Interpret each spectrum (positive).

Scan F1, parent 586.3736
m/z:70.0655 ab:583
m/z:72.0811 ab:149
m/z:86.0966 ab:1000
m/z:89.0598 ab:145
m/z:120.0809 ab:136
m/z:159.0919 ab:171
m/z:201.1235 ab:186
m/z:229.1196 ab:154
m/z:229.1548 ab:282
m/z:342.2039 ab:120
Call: Best ion formula, uncertain: C34H52NO7+. This spectrum alone may not be enough to confirm it. Observed at 3.2 min.
Peak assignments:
70.0655: C4H8N+
72.0811: C4H10N+
86.0966: C5H12N+
342.2039: C18H30O6+•

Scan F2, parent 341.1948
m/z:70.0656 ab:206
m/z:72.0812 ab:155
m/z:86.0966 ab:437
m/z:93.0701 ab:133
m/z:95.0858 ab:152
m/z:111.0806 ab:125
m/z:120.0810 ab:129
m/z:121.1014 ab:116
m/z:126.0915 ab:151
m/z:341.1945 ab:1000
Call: Fragments with one fitting formula: 121.1014 C9H13+, 95.0858 C7H11+, 93.0701 C7H9+, 86.0966 C5H12N+, 72.0812 C4H10N+, 70.0656 C4H8N+. Commonly read as 86.0966 (leucine or isoleucine immonium), 70.0656 (proline immonium), though other structures fit. No formula scored well. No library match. Observed at 3.2 min.

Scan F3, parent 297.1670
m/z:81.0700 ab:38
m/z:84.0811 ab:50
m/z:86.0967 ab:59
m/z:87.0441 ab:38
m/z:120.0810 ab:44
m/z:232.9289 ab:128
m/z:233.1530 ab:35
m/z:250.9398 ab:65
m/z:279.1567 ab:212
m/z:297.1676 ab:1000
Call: Mass differences fit H2O to 279.1567. Fragments with one fitting formula: 87.0441 C4H7O2+, 86.0967 C5H12N+, 84.0811 C5H10N+, 81.0700 C6H9+. Commonly read as 86.0967 (leucine or isoleucine immonium), 84.0811 (lysine or pipecolate immonium), though other structures fit. No formula scored well. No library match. Observed at 3.2 min.

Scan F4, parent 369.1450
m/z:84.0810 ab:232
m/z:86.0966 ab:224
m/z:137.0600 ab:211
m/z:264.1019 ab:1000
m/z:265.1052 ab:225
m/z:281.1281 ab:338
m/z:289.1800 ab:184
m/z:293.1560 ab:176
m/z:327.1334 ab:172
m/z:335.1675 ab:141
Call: Likely formula C20H20N2O5 ([M+H]+, ion C20H21N2O5+). Observed at 3.3 min.
Structure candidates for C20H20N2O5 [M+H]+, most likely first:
CC(=O)NC(CCCCN1C(=O)c2cccc3cccc(c23)C1=O)C(=O)O (in silico) (0.15)
other (0.85)
Peak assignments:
84.0810: C5H10N+
86.0966: C5H12N+
137.0600: C8H9O2+
264.1019: C17H14NO2+ (C3H7NO3 lost)
281.1281: C17H17N2O2+ (C3H4O3 lost)
327.1334: C18H19N2O4+ (C2H2O lost)

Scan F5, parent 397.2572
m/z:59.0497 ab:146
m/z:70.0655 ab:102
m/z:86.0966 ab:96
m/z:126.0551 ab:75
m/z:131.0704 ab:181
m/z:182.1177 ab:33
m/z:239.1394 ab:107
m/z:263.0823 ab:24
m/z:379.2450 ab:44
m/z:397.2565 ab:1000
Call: Fragments with one fitting formula: 86.0966 C5H12N+, 70.0655 C4H8N+, 59.0497 C3H7O+. Commonly read as 86.0966 (leucine or isoleucine immonium), 70.0655 (proline immonium), though other structures fit. No formula scored well. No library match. Observed at 3.3 min.

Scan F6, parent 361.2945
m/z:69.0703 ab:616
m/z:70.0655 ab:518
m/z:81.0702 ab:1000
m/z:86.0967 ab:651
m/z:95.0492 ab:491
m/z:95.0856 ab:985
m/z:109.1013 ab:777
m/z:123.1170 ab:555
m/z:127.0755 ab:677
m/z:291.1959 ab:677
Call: Fragments with one fitting formula: 123.1170 C9H15+, 109.1013 C8H13+, 95.0856 C7H11+, 86.0967 C5H12N+, 81.0702 C6H9+, 70.0655 C4H8N+, 69.0703 C5H9+. Commonly read as 86.0967 (leucine or isoleucine immonium), 70.0655 (proline immonium), though other structures fit. No formula scored well. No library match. Observed at 3.3 min.

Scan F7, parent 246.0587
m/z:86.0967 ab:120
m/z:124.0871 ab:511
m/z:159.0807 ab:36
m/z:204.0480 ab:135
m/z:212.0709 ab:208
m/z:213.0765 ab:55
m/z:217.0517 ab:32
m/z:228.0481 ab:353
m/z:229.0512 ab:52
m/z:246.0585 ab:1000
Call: Likely formula C13H11NO2S ([M+H]+, ion C13H12NO2S+). Observed at 3.4 min.

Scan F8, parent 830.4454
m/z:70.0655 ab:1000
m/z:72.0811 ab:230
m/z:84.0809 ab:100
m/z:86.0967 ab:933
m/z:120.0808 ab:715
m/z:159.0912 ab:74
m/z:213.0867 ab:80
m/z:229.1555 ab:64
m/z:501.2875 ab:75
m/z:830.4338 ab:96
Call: Best ion formula, uncertain: C44H60N7O9+. Observed at 3.4 min.
Peak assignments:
70.0655: C4H8N+
72.0811: C4H10N+
84.0809: C5H10N+
86.0967: C5H12N+
159.0912: C10H11N2+
213.0867: C9H13N2O4+
229.1555: C11H21N2O3+

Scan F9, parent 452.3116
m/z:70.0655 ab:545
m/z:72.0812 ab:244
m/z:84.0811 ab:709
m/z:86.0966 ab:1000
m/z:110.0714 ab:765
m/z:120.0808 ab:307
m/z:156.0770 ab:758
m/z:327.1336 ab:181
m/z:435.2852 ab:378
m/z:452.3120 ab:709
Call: Likely formula C24H41N3O5 ([M+H]+, ion C24H42N3O5+). Observed at 3.2 min.
Structure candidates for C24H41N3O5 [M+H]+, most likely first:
O=C(O)CCCCCCCCCCCCCCCCC(=O)NC(Cc1cnc[nH]1)C(=O)O (in silico) (0.07)
O=C(CCCCCCCC1OC1CCCCCCCCO)NC(Cc1cnc[nH]1)C(=O)O (in silico) (0.05)
other (0.88)
Peak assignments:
70.0655: C4H8N+
72.0812: C4H10N+
84.0811: C5H10N+
86.0966: C5H12N+
110.0714: C5H8N3+
156.0770: C6H10N3O2+
435.2852: C24H39N2O5+ (NH3 lost)
452.3120: precursor

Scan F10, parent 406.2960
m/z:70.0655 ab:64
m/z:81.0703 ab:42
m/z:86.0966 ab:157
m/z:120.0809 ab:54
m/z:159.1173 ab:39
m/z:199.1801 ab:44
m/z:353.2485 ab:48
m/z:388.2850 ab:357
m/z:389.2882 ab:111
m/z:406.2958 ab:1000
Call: Composition C24H40NO4+; not identified further. A better scan would help confirm this. Observed at 3.3 min.
Structure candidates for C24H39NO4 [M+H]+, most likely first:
CC(CCC(=O)O)C1CCC2C3C(=NO)CC4CC(O)CCC4(C)C3CCC12C (0.11)
CC(CCC(=O)O)C1CCC2C3NC(=O)CC4CC(O)CCC4(C)C3CCC12C (0.08)
CC(CCC(=O)O)C1CCC2C3CCC4CC(O)CCC4(C)C3CC(=O)NC12C (0.05)
CC(CCC(=O)O)C1CCC2C3C(N)C(=O)C4CC(O)CCC4(C)C3CCC12C (in silico) (0.05)
CC(CCC(=O)O)C1CCC2C1(C)CCC1C3(C)CCC(O)CC3CC(=O)C12N (0.03)
other (0.68)
Peak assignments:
70.0655: C4H8N+
81.0703: C6H9+
86.0966: C5H12N+
159.1173: C12H15+
353.2485: C24H33O2+ (2 H2O + NH3 lost)
388.2850: C24H38NO3+ (H2O lost)
406.2958: precursor

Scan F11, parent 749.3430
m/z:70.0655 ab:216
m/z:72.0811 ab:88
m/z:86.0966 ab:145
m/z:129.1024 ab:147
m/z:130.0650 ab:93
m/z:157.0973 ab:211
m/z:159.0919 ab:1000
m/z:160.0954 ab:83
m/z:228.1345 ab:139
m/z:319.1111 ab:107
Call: [M+H]+ of C37H48N8O7S; a weak lead is CSCCC(NC(=O)C(Cc1c[nH]c2ccccc12)NC(=O)C(Cc1c[nH]c2ccccc12)NC(=O)C(C)NC(=O)C(NC(=O)CN)C(C)C)C(=O)O or something close to it. Class: Polypeptides. Observed at 3.3 min.
Structure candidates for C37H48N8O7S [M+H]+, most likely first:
CSCCC(NC(=O)C(Cc1c[nH]c2ccccc12)NC(=O)C(Cc1c[nH]c2ccccc12)NC(=O)C(C)NC(=O)C(NC(=O)CN)C(C)C)C(=O)O (0.25)
other (0.75)
Peak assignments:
70.0655: C4H8N+
72.0811: C4H10N+
86.0966: C5H12N+
130.0650: C9H8N+
157.0973: C7H13N2O2+
159.0919: C10H11N2+
228.1345: C10H18N3O3+

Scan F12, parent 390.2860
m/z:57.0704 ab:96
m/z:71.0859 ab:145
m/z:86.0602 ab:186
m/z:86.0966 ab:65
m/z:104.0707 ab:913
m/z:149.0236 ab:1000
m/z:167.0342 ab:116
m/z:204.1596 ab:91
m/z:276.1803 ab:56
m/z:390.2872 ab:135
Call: Best ion formula, uncertain: C20H40NO6+. This spectrum alone may not be enough to confirm it. Observed at 3.3 min.
Peak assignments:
57.0704: C4H9+
71.0859: C5H11+
149.0236: C8H5O3+
167.0342: C8H7O4+
204.1596: C10H22NO3+ (C10H18O3 lost)
276.1803: C13H26NO5+ (C7H14O lost)
390.2872: precursor

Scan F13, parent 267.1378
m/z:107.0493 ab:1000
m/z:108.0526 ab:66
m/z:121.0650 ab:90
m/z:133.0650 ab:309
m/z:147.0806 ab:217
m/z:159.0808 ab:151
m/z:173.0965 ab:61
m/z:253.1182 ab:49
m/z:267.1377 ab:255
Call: Likely formula C18H18O2 ([M+H]+, ion C18H19O2+). Observed at 3.2 min.
Structure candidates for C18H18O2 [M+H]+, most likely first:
4b,5,6,10b,11,12-hexahydrochrysene-2,8-diol, Oc1ccc2c(c1)CCC1c3ccc(O)cc3CCC21 (0.08)
Oc1ccc2c(c1)CCC1(C2)Cc2ccc(O)cc2C1 (0.05)
Oc1ccc2c(c1)CC1(CC2)Cc2ccc(O)cc2C1 (0.04)
other (0.83)
Peak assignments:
107.0493: C7H7O+ (C11H12O lost)
121.0650: C8H9O+ (C10H10O lost)
133.0650: C9H9O+ (C9H10O lost)
147.0806: C10H11O+ (C8H8O lost)
159.0808: C11H11O+ (C7H8O lost)
173.0965: C12H13O+ (C6H6O lost)
267.1377: precursor

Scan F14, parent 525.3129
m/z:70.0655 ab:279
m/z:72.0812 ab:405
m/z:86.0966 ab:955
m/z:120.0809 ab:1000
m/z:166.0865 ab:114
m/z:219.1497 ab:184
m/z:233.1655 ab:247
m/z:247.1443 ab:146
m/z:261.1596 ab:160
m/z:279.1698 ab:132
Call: Fragments with one fitting formula: 86.0966 C5H12N+, 72.0812 C4H10N+, 70.0655 C4H8N+. Commonly read as 86.0966 (leucine or isoleucine immonium), 70.0655 (proline immonium), though other structures fit. No formula scored well. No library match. Observed at 3.2 min.

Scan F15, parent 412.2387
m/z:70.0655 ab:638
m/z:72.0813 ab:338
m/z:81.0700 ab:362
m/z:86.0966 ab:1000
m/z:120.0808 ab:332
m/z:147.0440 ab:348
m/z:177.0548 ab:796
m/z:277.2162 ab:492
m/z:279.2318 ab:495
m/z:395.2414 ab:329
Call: Fragments with one fitting formula: 86.0966 C5H12N+, 81.0700 C6H9+, 72.0813 C4H10N+, 70.0655 C4H8N+. Commonly read as 86.0966 (leucine or isoleucine immonium), 70.0655 (proline immonium), though other structures fit. No formula scored well. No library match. Observed at 3.2 min.

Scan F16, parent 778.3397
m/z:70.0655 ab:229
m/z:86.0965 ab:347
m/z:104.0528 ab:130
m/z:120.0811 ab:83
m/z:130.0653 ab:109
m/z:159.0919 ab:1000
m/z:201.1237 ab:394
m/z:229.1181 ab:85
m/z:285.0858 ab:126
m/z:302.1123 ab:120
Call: Fragments with one fitting formula: 159.0919 C10H11N2+, 130.0653 C9H8N+, 86.0965 C5H12N+, 70.0655 C4H8N+. Commonly read as 159.0919 (tryptophan immonium), 86.0965 (leucine or isoleucine immonium), 70.0655 (proline immonium), though other structures fit. No formula scored well. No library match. Observed at 3.3 min.

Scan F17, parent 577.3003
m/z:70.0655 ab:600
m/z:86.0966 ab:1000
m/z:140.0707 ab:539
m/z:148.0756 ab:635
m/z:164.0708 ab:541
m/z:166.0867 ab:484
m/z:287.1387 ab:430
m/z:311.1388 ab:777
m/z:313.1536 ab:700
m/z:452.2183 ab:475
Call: Best ion formula, uncertain: C32H41N4O6+. Observed at 3.3 min.
Peak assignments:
70.0655: C4H8N+
86.0966: C5H12N+
140.0707: C7H10NO2+
148.0756: C9H10NO+
164.0708: C9H10NO2+
166.0867: C9H12NO2+
287.1387: C16H19N2O3+
311.1388: C18H19N2O3+
313.1536: C18H21N2O3+
452.2183: C25H30N3O5+ (C7H11NO lost)

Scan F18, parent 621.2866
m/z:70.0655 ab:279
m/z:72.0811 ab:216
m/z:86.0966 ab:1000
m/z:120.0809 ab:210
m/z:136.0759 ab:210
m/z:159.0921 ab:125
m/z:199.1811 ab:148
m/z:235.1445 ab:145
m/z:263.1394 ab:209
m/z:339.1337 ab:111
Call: Fragments with one fitting formula: 159.0921 C10H11N2+, 86.0966 C5H12N+, 72.0811 C4H10N+, 70.0655 C4H8N+. Commonly read as 86.0966 (leucine or isoleucine immonium), 70.0655 (proline immonium), though other structures fit. No formula scored well. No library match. Observed at 3.2 min.

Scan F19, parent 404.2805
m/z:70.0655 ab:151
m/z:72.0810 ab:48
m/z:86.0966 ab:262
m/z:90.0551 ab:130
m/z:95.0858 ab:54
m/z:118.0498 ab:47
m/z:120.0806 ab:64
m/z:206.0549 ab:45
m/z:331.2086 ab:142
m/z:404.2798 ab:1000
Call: Fragments with one fitting formula: 118.0498 C4H8NO3+, 95.0858 C7H11+, 90.0551 C3H8NO2+, 86.0966 C5H12N+, 72.0810 C4H10N+, 70.0655 C4H8N+. Commonly read as 86.0966 (leucine or isoleucine immonium), 70.0655 (proline immonium), though other structures fit. No formula scored well. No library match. Observed at 3.3 min.

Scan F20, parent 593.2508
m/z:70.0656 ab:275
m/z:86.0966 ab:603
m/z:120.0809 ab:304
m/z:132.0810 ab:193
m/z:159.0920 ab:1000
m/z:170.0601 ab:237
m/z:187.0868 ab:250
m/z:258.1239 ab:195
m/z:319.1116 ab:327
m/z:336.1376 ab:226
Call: Likely formula C30H36N6O5S ([M+H]+, ion C30H37N6O5S+). Observed at 3.2 min.
Structure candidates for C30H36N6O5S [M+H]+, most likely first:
CSCCC(NC(=O)C(Cc1c[nH]c2ccccc12)NC(=O)C(Cc1c[nH]c2ccccc12)NC(=O)C(C)N)C(=O)O (in silico) (0.09)
CSCCC(NC(=O)C(Cc1c[nH]c2ccccc12)NC(=O)C(C)NC(=O)C(N)Cc1c[nH]c2ccccc12)C(=O)O (in silico) (0.06)
other (0.85)
Peak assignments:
70.0656: C4H8N+
86.0966: C5H12N+
132.0810: C9H10N+
159.0920: C10H11N2+
187.0868: C11H11N2O+

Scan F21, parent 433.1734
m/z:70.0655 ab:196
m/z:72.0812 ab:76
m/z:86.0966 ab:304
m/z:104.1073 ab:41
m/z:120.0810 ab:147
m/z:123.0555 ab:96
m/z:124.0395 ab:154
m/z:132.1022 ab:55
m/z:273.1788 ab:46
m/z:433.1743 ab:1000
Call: Tentatively COc1cc(C=CC(=O)NCCCCNC(=O)C=Cc2ccc(O)cc2)ccc1O (C23H26N2O5, [M+Na]+). Class: Cinnamic acids and derivatives. This ion alone may not settle the call. Observed at 3.2 min.
Peak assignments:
70.0655: C4H8N+
72.0812: C4H10N+
86.0966: C5H12N+
104.1073: C5H14NO+
123.0555: C6H7N2O+
124.0395: C6H6NO2+
132.1022: C6H14NO2+
433.1743: precursor

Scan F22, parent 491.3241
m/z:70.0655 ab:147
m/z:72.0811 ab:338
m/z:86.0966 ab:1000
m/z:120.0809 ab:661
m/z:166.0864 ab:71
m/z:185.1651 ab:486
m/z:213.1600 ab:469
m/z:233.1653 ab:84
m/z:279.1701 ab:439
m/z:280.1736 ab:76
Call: [M+H]+ of C26H42N4O5; a weak lead is CC(C)CC(N)C(=O)NC(CC(C)C)C(=O)NC(C(=O)NC(Cc1ccccc1)C(=O)O)C(C)C or something close to it. Class: Polypeptides. Observed at 3.2 min.
Peak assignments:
70.0655: C4H8N+
72.0811: C4H10N+
86.0966: C5H12N+
166.0864: C9H12NO2+
185.1651: C10H21N2O+
213.1600: C11H21N2O2+
233.1653: C14H21N2O+
279.1701: C15H23N2O3+

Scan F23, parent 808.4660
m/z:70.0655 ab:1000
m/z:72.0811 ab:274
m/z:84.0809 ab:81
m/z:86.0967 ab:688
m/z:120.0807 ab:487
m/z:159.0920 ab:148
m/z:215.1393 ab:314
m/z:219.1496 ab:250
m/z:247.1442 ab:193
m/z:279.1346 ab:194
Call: Best ion formula, uncertain: C42H62N7O9+. Observed at 3.3 min.
Peak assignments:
70.0655: C4H8N+
72.0811: C4H10N+
84.0809: C5H10N+
86.0967: C5H12N+
159.0920: C10H11N2+
215.1393: C10H19N2O3+
219.1496: C13H19N2O+
247.1442: C14H19N2O2+

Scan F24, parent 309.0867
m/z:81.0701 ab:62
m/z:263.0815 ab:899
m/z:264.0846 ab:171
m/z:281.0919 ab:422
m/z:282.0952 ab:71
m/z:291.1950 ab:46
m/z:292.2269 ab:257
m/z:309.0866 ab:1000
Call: Likely Flazin, O=C(O)c1cc2c([nH]c3ccccc32)c(-c2ccc(CO)o2)n1 (C17H12N2O4, [M+H]+). Class: Harmala alkaloids. Observed at 3.3 min.
Structure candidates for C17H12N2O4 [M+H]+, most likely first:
Flazin, O=C(O)c1cc2c([nH]c3ccccc32)c(-c2ccc(CO)o2)n1 (0.77)
other (0.23)
Peak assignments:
263.0815: C16H11N2O2+ (CH2O2 lost)
281.0919: C16H13N2O3+ (CO lost)
309.0866: precursor

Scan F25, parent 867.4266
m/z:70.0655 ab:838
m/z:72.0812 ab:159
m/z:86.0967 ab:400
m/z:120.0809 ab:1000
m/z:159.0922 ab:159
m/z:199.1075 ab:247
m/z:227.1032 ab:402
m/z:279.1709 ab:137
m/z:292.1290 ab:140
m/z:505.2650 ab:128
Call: Best ion formula, uncertain: C42H59N8O12+. Observed at 3.2 min.
Peak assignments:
70.0655: C4H8N+
72.0812: C4H10N+
86.0967: C5H12N+
159.0922: C10H11N2+
199.1075: C9H15N2O3+
279.1709: C15H23N2O3+

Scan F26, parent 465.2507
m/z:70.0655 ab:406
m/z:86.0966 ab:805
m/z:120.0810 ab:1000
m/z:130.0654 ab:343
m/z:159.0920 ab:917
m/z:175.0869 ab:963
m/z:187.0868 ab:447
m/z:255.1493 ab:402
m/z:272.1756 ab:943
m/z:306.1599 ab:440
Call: Likely formula C26H32N4O4 ([M+H]+, ion C26H33N4O4+). Observed at 3.2 min.
Structure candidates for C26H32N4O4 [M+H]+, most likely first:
CCC(C)C(NC(=O)C(N)Cc1c[nH]c2ccccc12)C(=O)NC(Cc1ccccc1)C(=O)O (0.23)
CCC(C)C(NC(=O)C(Cc1c[nH]c2ccccc12)NC(=O)C(N)Cc1ccccc1)C(=O)O (0.04)
other (0.73)
Peak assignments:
70.0655: C4H8N+
86.0966: C5H12N+
130.0654: C9H8N+
159.0920: C10H11N2+
175.0869: C10H11N2O+
187.0868: C11H11N2O+
255.1493: C16H19N2O+
272.1756: C16H22N3O+ (C10H11NO3 lost)
306.1599: C19H20N3O+ (C7H13NO3 lost)

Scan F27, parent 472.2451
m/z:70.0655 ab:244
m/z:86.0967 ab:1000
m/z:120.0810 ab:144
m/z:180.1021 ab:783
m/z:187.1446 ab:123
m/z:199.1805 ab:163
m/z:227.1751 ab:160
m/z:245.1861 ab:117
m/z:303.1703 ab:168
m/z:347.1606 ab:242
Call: Fragments with one fitting formula: 86.0967 C5H12N+, 70.0655 C4H8N+. Commonly read as 86.0967 (leucine or isoleucine immonium), 70.0655 (proline immonium), though other structures fit. Ranked ion formulas (unconfirmed): C25H34N3O6+ (score 0.12, explains 100%). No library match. Observed at 3.3 min.

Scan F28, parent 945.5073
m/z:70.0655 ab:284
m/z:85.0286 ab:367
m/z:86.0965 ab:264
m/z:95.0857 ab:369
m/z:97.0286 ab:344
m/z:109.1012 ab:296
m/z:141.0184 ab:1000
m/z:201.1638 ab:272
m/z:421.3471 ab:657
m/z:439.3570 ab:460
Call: Fragments with one fitting formula: 109.1012 C8H13+, 95.0857 C7H11+, 86.0965 C5H12N+, 85.0286 C4H5O2+, 70.0655 C4H8N+. Commonly read as 86.0965 (leucine or isoleucine immonium), 70.0655 (proline immonium), though other structures fit. No formula scored well. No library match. Observed at 3.3 min.

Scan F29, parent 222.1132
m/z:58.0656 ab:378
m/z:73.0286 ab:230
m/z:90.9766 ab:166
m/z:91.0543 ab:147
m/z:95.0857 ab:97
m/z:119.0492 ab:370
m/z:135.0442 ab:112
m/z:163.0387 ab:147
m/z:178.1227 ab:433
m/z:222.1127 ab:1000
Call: Best ion formula, uncertain: C12H16NO3+. Observed at 3.3 min.
Peak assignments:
58.0656: C3H8N+ (C9H8O3 lost)
73.0286: C3H5O2+ (C9H11NO lost)
91.0543: C7H7+ (C5H9NO3 lost)
95.0857: C7H11+ (C5H5NO3 lost)
119.0492: C8H7O+ (C4H9NO2 lost)
135.0442: C8H7O2+ (C4H9NO lost)
163.0387: C9H7O3+ (C3H9N lost)
178.1227: C11H16NO+ (CO2 lost)
222.1127: precursor

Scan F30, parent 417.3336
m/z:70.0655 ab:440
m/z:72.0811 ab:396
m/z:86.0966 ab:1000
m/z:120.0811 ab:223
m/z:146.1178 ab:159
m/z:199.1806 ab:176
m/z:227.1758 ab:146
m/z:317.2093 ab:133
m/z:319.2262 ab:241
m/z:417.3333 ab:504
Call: Ranked ion formulas (unconfirmed): C22H45N2O5+ (score 0.84, explains 90%). Top candidate: [M+H]+ of C22H44N2O5. Under C22H45N2O5+: assigned ions: 317.2093 C15H29N2O5+, 227.1758 C12H23N2O2+, 199.1806 C11H23N2O+, 146.1178 C7H16NO2+, 86.0966 C5H12N+, 72.0811 C4H10N+, 70.0655 C4H8N+. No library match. Observed at 3.3 min.

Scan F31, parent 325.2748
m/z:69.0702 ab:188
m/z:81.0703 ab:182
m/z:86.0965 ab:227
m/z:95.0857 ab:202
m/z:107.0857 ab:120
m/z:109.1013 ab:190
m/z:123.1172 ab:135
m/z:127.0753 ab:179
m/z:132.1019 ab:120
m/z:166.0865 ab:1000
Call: Fragments with one fitting formula: 123.1172 C9H15+, 109.1013 C8H13+, 107.0857 C8H11+, 95.0857 C7H11+, 86.0965 C5H12N+, 81.0703 C6H9+, 69.0702 C5H9+. Commonly read as 86.0965 (leucine or isoleucine immonium), though other structures fit. No formula scored well. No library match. Observed at 3.4 min.

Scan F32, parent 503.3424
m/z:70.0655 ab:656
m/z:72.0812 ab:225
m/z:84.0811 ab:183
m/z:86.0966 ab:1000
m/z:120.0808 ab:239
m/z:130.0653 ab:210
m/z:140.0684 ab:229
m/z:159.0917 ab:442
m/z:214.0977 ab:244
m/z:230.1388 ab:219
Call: Fragments with one fitting formula: 159.0917 C10H11N2+, 130.0653 C9H8N+, 86.0966 C5H12N+, 84.0811 C5H10N+, 72.0812 C4H10N+, 70.0655 C4H8N+. Commonly read as 159.0917 (tryptophan immonium), 130.0653 (indole methylene), 86.0966 (leucine or isoleucine immonium), though other structures fit. No formula scored well. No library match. Observed at 3.4 min.

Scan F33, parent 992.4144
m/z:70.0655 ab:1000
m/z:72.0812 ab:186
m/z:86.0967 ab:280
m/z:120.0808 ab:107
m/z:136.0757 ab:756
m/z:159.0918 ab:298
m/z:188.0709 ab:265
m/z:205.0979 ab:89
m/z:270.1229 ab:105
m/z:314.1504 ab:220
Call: [M+H]+ of C50H57N9O13; probably Legumenin, CC(C)C1NC(=O)C2NC(=O)C(Cc3ccc(O)cc3)NC(=O)C3CCCN3C(=O)C3CC(Oc4ccc(cc4)CC(NC1=O)C(=O)NC(C(C)O)C(=O)NC(C(=O)O)Cc1cn2c2ccccc12)C(=O)N3 or a near isomer. Observed at 3.2 min.
Structure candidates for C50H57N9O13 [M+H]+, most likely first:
Legumenin, CC(C)C1NC(=O)C2NC(=O)C(Cc3ccc(O)cc3)NC(=O)C3CCCN3C(=O)C3CC(Oc4ccc(cc4)CC(NC1=O)C(=O)NC(C(C)O)C(=O)NC(C(=O)O)Cc1cn2c2ccccc12)C(=O)N3 (0.38)
other (0.62)
Peak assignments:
70.0655: C4H8N+
72.0812: C4H10N+
86.0967: C5H12N+
136.0757: C8H10NO+
159.0918: C10H11N2+
188.0709: C11H10NO2+
205.0979: C11H13N2O2+
314.1504: C17H20N3O3+

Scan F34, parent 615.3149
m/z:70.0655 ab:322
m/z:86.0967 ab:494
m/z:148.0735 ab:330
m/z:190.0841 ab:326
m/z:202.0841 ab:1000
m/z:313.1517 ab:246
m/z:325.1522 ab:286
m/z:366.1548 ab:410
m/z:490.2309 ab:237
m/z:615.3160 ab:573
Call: Tentatively Urobilinogen, CCC1=C(C)C(Cc2[nH]c(Cc3[nH]c(CC4NC(=O)C(C)=C4CC)c(C)c3CCC(=O)O)c(CCC(=O)O)c2C)NC1=O (C33H44N4O6, [M+Na]+). Class: Tetrapyrroles and derivatives. Observed at 3.3 min.
Structure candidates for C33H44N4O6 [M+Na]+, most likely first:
Urobilinogen, CCC1=C(C)C(Cc2[nH]c(Cc3[nH]c(CC4NC(=O)C(C)=C4CC)c(C)c3CCC(=O)O)c(CCC(=O)O)c2C)NC1=O (0.62)
CCC1=C(C)C(Cc2[nH]c(Cc3[nH]c(CC4NC(=O)C(CC)=C4C)c(C)c3CCC(=O)O)c(CCC(=O)O)c2C)NC1=O (0.04)
other (0.34)
Peak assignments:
70.0655: C4H8N+
86.0967: C5H12N+
148.0735: C7H11NNaO+
190.0841: C9H13NNaO2+
202.0841: C10H13NNaO2+
490.2309: C26H33N3NaO5+ (C7H11NO lost)
615.3160: precursor

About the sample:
Source: Mus musculus
Instrument: QExactive
Material: feces
Time: 2 weeks
Strain: DBA/2J
Title: Mouse Paroxetine administration
Accession: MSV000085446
